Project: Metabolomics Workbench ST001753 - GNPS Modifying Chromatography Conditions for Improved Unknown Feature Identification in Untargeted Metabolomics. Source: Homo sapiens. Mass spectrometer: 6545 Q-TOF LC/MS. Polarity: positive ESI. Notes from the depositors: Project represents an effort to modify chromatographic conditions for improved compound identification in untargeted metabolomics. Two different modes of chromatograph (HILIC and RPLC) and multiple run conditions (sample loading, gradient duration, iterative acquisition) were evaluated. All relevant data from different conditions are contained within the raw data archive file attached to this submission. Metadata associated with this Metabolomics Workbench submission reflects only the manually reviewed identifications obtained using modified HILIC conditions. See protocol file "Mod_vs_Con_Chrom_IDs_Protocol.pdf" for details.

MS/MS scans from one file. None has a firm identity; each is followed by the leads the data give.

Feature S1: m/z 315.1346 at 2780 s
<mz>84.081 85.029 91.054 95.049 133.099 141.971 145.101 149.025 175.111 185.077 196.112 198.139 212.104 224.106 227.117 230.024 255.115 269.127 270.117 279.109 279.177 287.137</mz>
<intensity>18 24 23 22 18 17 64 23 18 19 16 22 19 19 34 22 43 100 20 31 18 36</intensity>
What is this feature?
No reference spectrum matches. No confident formula. Precursor loses C2H4O2 to 255.115. Small ions: 145.101 C11H13+, 91.054 C7H7+, 85.029 C4H5O2+, 84.081 C5H10N+. Commonly read as 91.054 (benzyl or tropylium), 84.081 (lysine or pipecolate immonium), though other structures fit.

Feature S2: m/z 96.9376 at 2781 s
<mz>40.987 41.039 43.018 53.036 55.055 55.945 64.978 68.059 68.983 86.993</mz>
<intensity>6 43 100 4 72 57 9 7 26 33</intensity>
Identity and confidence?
Reads as inorganic or metal-containing ion. This scan alone may not settle the call.

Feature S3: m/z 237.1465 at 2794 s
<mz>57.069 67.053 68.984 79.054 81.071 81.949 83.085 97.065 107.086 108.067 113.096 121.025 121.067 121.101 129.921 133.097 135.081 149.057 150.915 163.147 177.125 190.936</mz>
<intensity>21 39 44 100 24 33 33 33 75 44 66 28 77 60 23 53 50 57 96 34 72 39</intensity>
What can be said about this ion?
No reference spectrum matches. No confident formula. Precursor loses C2H2O3 to 163.147. Small ions: 163.147 C12H19+, 121.101 C9H13+, 113.096 C7H13O+, 79.054 C6H7+, 57.069 C4H9+.

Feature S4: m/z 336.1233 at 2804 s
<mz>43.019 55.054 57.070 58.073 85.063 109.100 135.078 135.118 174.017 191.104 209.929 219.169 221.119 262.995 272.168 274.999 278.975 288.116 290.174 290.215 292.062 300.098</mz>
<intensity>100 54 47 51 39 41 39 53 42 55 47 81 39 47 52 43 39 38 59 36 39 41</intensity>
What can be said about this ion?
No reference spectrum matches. No confident formula. Small ions: 57.070 C4H9+, 55.054 C4H7+.

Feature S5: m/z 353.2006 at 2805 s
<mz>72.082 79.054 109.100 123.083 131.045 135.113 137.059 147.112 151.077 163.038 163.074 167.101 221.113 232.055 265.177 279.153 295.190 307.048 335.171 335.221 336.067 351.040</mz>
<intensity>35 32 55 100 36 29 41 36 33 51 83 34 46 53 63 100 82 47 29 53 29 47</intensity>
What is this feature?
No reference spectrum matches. No confident formula. Small ions: 147.112 C6H15N2O2+, 135.113 C5H15N2O2+, 109.100 C8H13+, 79.054 C6H7+.

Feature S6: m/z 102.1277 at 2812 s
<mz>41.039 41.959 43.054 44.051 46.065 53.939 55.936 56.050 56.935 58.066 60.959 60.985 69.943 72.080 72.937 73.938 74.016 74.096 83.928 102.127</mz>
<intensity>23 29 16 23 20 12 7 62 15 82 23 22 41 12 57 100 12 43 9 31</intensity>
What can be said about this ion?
Ion C6H16N+, likely [M+H]+ of C6H15N; structure open. Some main peaks are unassigned, so the spectrum may be mixed.

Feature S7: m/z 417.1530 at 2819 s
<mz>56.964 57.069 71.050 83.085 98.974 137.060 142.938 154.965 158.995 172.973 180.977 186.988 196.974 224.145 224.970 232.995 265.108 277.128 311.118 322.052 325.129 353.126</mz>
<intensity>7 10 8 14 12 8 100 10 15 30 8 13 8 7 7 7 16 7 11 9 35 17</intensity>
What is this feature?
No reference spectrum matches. No confident formula. Small ions: 83.085 C6H11+, 71.050 C4H7O+.

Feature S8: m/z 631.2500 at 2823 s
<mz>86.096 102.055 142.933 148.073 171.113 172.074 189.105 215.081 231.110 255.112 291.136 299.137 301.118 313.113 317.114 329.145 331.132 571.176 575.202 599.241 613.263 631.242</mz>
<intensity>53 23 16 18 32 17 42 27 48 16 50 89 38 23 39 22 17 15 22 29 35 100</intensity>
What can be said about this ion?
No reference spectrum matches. No confident formula. Small ions: 102.055 C4H8NO2+, 86.096 C5H12N+. Commonly read as 86.096 (leucine or isoleucine immonium), though other structures fit.

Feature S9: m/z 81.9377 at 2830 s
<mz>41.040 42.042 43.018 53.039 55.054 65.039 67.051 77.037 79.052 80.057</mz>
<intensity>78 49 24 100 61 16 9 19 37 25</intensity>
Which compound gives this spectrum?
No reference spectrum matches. No confident formula.

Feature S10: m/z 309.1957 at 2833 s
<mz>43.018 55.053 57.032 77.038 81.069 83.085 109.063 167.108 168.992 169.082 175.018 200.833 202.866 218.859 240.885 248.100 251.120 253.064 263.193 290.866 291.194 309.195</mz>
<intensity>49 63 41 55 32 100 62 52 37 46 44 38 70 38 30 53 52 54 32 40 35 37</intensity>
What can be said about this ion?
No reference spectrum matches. No confident formula. Small ions: 83.085 C6H11+, 81.069 C6H9+, 77.038 C6H5+, 43.018 C2H3O+.

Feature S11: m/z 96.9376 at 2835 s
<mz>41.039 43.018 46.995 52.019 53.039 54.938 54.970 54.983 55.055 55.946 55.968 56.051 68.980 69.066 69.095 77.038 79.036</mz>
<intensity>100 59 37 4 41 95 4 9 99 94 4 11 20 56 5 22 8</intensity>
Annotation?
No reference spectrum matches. No confident formula.

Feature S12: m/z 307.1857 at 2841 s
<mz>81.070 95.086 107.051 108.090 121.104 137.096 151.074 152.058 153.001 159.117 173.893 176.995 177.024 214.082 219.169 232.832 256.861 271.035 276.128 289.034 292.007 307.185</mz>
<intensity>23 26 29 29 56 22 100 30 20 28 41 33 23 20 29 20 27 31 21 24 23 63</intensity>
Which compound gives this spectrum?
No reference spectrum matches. No confident formula. Small ions: 159.117 C12H15+, 95.086 C7H11+, 81.070 C6H9+.

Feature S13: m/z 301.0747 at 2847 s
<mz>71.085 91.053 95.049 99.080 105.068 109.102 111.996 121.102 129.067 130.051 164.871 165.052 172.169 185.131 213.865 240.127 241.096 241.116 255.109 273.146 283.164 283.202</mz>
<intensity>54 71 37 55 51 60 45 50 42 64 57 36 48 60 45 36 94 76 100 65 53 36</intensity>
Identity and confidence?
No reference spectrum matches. No confident formula. Small ions: 109.102 C8H13+, 95.049 C6H7O+, 71.085 C5H11+.

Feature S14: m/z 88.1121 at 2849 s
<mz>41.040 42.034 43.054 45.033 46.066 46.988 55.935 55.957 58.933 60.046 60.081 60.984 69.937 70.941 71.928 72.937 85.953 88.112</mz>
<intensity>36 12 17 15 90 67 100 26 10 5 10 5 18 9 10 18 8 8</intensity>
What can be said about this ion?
Fragment formulas: 60.081 C3H10N+, 46.066 C2H8N+, 43.054 C3H7+, 41.040 C3H5+. Ion C5H14N+, likely [M+H]+ of C5H13N; structure open. Some main peaks are unassigned, so the spectrum may be mixed.

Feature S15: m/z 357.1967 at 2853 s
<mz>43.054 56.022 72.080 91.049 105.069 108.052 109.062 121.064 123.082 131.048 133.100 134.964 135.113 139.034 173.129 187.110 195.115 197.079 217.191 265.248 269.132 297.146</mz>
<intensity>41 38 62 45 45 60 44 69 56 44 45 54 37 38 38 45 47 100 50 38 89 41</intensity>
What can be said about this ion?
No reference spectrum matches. No confident formula. Small ions: 105.069 C8H9+, 43.054 C3H7+.

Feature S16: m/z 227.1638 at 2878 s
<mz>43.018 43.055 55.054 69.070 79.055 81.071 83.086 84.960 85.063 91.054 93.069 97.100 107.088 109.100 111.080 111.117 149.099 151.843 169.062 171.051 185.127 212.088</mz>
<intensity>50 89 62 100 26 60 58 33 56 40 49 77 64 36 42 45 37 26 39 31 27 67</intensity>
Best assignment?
Fragment formulas: 97.100 C7H13+, 69.070 C5H9+. The ion is C13H23O3+.

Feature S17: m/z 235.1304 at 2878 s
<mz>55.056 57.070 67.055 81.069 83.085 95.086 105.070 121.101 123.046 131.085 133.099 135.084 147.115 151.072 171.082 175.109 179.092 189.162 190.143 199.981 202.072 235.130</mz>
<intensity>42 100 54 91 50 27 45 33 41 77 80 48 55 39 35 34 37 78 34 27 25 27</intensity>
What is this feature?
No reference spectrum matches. No confident formula. Precursor loses C2H4O2 to 175.109. Small ions: 131.085 C10H11+, 83.085 C6H11+, 81.069 C6H9+, 67.055 C5H7+, 57.070 C4H9+.

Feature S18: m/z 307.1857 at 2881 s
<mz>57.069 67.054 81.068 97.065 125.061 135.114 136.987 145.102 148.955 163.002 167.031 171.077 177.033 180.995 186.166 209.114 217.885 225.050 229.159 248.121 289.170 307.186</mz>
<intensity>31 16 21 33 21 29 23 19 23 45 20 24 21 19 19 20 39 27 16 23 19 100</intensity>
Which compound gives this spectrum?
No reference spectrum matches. No confident formula. Small ions: 97.065 C6H9O+, 67.054 C5H7+, 57.069 C4H9+.

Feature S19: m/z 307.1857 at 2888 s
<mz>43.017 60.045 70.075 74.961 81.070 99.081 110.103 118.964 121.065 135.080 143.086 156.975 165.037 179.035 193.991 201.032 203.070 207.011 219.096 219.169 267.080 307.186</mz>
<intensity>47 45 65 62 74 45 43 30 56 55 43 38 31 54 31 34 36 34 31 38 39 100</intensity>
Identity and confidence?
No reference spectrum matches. No confident formula. Small ions: 121.065 C8H9O+, 81.070 C6H9+, 43.017 C2H3O+.

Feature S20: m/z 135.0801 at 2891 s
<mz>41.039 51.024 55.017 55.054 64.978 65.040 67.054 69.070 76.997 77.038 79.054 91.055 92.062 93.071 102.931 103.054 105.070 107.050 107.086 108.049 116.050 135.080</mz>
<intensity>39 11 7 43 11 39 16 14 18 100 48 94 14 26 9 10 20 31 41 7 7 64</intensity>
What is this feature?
Fragments: 91.055 C7H7+, 77.038 C6H5+. Ion C9H11O+, likely [M+H]+ of C9H10O; structure open.
Structure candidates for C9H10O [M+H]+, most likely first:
4-Ethylbenzaldehyde, CCc1ccc(C=O)cc1 (12%)
3,4-Dimethylbenzaldehyde, Cc1ccc(C=O)cc1C (3%)
something else (85%)

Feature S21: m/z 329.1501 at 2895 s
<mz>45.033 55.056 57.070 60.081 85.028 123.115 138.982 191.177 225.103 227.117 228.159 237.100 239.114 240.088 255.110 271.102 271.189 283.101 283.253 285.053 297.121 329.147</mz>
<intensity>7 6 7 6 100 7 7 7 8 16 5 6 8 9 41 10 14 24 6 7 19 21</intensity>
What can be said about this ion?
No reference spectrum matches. No confident formula. Small ions: 85.028 C4H5O2+, 60.081 C3H10N+, 57.070 C4H9+, 45.033 C2H5O+. Commonly read as 85.028 (the acylcarnitine marker), though other structures fit.

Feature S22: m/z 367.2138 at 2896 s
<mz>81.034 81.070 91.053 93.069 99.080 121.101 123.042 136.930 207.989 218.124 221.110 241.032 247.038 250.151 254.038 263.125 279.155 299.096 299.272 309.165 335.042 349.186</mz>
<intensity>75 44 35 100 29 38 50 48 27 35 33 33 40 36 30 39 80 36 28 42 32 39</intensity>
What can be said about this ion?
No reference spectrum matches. No confident formula. Small ions: 121.101 C9H13+, 93.069 C7H9+, 81.070 C6H9+, 81.034 C5H5O+.
